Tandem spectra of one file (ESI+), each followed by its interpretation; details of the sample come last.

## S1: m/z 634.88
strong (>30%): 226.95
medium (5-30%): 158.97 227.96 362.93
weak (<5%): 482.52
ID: Likely inorganic or metal-containing ion. (p = 0.80). RT = 770 s

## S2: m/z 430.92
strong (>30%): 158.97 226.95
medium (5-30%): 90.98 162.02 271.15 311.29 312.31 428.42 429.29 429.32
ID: Likely inorganic or metal-containing ion. (p = 0.80). RT = 781 s

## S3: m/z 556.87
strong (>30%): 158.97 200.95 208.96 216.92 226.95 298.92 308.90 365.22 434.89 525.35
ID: Likely inorganic or metal-containing ion. (p = 0.65). RT = 780 s

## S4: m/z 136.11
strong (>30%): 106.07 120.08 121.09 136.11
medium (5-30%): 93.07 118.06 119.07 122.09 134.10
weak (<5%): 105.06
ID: The ion is C9H14N+. RT = 781 s

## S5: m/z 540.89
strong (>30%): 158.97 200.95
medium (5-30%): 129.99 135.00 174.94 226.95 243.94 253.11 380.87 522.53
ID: Likely inorganic or metal-containing ion. (p = 0.65). RT = 779 s

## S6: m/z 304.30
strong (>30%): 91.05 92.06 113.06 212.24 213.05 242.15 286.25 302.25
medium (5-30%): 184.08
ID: The ion is C21H38N+. This scan alone may not settle the call. RT = 765 s

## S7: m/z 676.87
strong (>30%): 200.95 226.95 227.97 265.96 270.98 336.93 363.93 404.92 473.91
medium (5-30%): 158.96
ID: Likely inorganic or metal-containing ion. (p = 0.65). RT = 775 s

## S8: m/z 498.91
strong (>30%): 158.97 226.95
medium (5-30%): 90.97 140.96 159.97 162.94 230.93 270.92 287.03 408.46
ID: Likely inorganic or metal-containing ion. (p = 0.80). RT = 771 s

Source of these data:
Sample origin: Homo sapiens
Acquired on: maXis
Sample metadata: method: maXis qTOF, positive mode; material: sputum; clinical group: cystic fibrosis; extract: ethyl acetate then methanol
Project: 4y longitudinal
